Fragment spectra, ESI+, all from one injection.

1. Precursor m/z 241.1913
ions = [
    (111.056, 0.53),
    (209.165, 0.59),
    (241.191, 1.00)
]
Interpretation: Best ion formula, uncertain: C13H25N2O2+. Confidence 0.54. Retention time: 339 s.

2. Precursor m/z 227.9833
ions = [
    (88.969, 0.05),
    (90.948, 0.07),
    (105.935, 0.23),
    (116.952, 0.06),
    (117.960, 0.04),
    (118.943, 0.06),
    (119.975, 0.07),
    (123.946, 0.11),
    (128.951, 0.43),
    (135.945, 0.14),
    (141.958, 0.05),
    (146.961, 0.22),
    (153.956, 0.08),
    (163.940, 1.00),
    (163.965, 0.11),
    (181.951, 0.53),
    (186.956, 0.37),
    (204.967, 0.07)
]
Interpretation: Reads as inorganic or metal-containing ion. Confidence 0.80. Retention time: 321 s.

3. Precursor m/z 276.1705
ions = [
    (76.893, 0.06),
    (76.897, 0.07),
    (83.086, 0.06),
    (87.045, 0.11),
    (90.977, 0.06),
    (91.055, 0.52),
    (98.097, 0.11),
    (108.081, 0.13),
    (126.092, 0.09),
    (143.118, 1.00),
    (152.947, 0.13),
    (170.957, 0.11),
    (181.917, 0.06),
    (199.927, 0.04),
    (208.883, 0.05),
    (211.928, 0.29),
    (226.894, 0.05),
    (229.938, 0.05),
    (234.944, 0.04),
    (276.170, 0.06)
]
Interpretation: Formula candidates: C15H22N3O2+, score 0.31. Low-mass fragments fit 108.081 C7H10N+, 91.055 C7H7+, 87.045 C4H7O2+. Often a marker: 91.055 (benzyl or tropylium); isomers are possible. Retention time: 342 s.

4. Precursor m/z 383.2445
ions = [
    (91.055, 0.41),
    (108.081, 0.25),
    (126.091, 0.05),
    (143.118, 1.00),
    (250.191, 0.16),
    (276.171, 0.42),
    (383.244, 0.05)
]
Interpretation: [M+H]+ of C22H30N4O2, probably 1-benzyl-3-[6-(benzylcarbamoylamino)hexyl]urea, O=C(NCCCCCCNC(=O)NCc1ccccc1)NCc1ccccc1. Confidence 0.74. Retention time: 345 s.
Structure candidates for C22H30N4O2 [M+H]+, most likely first: 1-benzyl-3-[6-(benzylcarbamoylamino)hexyl]urea, O=C(NCCCCCCNC(=O)NCc1ccccc1)NCc1ccccc1: 74%; other: 26%

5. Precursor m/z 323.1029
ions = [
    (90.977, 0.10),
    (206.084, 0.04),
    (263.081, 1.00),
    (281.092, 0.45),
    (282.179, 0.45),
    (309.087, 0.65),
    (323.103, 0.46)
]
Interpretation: [M+H]+ of C18H14N2O4; best candidate, uncertain: COC(=O)c1cc2c([nH]c3ccccc32)c(-c2ccc(CO)o2)n1. Confidence 0.61. Retention time: 345 s.
Structure candidates for C18H14N2O4 [M+H]+, most likely first: COC(=O)c1cc2c([nH]c3ccccc32)c(-c2ccc(CO)o2)n1: 61%; other: 39%

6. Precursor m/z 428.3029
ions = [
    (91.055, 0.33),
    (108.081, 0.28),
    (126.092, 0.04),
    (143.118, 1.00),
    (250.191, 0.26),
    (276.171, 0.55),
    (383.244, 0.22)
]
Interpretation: Formula candidates: C24H38N5O2+, score 0.25. Mass differences fit C2H7N to 383.244. Low-mass fragments fit 143.118 C7H15N2O+, 108.081 C7H10N+, 91.055 C7H7+. Often a marker: 91.055 (benzyl or tropylium); isomers are possible. Retention time: 341 s.

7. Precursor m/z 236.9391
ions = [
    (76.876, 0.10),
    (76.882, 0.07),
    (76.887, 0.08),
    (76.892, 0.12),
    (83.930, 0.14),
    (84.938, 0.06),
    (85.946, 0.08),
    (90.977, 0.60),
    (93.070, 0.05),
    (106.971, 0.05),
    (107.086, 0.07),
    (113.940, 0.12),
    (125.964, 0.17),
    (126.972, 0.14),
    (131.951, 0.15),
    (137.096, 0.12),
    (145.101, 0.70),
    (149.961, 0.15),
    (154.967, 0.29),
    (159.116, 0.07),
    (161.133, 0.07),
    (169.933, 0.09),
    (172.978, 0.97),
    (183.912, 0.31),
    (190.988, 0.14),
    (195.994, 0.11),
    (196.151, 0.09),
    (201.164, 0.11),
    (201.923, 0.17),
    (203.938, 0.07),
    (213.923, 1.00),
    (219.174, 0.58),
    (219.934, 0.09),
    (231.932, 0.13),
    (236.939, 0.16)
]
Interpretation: Reads as inorganic or metal-containing ion. Confidence 0.80. Retention time: 329 s.

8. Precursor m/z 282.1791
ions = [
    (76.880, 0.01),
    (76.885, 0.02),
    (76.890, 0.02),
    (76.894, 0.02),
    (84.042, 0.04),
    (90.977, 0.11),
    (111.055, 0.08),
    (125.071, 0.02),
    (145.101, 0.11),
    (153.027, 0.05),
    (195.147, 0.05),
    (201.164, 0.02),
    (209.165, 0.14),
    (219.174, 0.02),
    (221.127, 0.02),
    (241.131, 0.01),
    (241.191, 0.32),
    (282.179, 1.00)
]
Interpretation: Low-mass fragments fit 145.101 C11H13+. Retention time: 340 s.

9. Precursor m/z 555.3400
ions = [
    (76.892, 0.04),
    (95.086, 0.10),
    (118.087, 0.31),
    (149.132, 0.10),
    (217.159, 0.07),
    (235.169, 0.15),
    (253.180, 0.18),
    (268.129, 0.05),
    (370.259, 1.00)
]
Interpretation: Low-mass fragments fit 149.132 C11H17+, 118.087 C5H12NO2+, 95.086 C7H11+. Retention time: 333 s.

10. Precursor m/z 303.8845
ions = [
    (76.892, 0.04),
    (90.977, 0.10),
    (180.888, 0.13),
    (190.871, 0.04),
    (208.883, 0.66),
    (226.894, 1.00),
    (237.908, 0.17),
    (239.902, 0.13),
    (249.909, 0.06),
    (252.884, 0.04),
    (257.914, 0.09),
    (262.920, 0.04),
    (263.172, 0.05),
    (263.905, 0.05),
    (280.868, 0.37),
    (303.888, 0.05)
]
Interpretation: Reads as inorganic or metal-containing ion. Confidence 0.80. Retention time: 332 s.

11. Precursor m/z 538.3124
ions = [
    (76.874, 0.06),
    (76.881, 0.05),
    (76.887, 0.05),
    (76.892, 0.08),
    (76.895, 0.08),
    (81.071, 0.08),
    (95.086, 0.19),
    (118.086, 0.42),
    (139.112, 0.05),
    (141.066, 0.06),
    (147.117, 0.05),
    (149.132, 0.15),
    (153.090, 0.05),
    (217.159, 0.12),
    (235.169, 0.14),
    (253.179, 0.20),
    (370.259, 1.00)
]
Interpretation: Formula candidates: C27H44N3O8+, score 0.30. Low-mass fragments fit 149.132 C11H17+, 118.086 C5H12NO2+, 95.086 C7H11+. Retention time: 332 s.

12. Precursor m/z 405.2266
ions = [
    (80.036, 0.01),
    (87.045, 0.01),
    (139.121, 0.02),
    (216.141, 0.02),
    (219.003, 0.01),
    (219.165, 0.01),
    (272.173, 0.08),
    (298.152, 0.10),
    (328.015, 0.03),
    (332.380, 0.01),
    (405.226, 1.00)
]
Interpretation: Likely formula C22H30N4O2 ([M+Na]+, ion C22H30N4NaO2+). Confidence 0.88. Retention time: 340 s.
Structure candidates for C22H30N4O2 [M+Na]+, most likely first: 1-benzyl-3-[6-(benzylcarbamoylamino)hexyl]urea, O=C(NCCCCCCNC(=O)NCc1ccccc1)NCc1ccccc1: 13%; Cc1ccc(NC(=O)NCCCCCCNC(=O)Nc2ccc(C)cc2)cc1: 11%; other: 76%

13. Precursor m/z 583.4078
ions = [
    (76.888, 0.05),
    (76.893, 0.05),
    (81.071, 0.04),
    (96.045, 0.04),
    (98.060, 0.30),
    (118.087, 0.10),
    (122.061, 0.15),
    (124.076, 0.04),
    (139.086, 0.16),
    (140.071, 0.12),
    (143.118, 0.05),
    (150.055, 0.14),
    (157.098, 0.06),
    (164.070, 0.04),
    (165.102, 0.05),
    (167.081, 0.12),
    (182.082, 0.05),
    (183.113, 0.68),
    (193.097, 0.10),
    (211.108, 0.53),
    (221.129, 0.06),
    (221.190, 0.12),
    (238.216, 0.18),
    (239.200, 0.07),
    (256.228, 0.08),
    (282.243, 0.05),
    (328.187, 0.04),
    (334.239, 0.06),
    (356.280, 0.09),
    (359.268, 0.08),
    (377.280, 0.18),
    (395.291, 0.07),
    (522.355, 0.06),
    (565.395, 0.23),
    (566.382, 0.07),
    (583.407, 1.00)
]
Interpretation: Best ion formula, uncertain: C30H55N4O7+. Confidence 0.77. Retention time: 329 s.

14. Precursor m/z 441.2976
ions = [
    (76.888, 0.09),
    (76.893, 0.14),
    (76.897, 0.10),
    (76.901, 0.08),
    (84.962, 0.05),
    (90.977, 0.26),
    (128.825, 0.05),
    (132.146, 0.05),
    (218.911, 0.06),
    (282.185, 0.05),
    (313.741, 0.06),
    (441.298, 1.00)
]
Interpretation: Best ion formula, uncertain: C26H42NaO4+. This scan alone may not settle the call. Retention time: 318 s.

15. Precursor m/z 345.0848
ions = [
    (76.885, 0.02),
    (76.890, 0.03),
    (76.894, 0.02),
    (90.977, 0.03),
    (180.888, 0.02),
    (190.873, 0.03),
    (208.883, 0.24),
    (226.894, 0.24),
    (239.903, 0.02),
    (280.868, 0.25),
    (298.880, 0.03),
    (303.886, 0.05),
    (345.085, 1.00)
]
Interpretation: The ion is C18H14N2NaO4+. This ion alone may not settle the call. Retention time: 346 s.

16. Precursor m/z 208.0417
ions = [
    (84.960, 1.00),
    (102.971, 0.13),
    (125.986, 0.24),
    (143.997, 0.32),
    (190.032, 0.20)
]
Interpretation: Reads as inorganic or metal-containing ion. Confidence 0.80. Retention time: 314 s.

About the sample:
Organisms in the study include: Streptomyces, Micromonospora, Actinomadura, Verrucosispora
MS platform: Q Exactive
Method: Q Exactive, C18, positive mode
Medium: medium A1
Material: bacterial culture crude extract
Extract: ethyl acetate
Strain: PTE-052
Time: 7 days
Project: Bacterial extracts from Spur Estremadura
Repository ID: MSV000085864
